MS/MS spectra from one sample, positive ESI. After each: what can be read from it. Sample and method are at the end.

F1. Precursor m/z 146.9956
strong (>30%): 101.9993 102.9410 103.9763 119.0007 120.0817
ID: Tentative composition C4H4ClN2O2+. This scan alone may not settle the call. tR 63 s.
Fragment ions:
  119.0007 C3H4ClN2O+

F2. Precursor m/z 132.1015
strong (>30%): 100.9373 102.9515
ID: Tentative composition C6H14NO2+. This scan alone may not settle the call. Much of the strong signal is not assigned to this ion. tR 260 s.

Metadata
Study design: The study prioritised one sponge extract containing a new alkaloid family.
Sample: run type: standard; method: UPLC-QTOF MS/MS, Agilent 6545
Study: Marine Specimens Lab
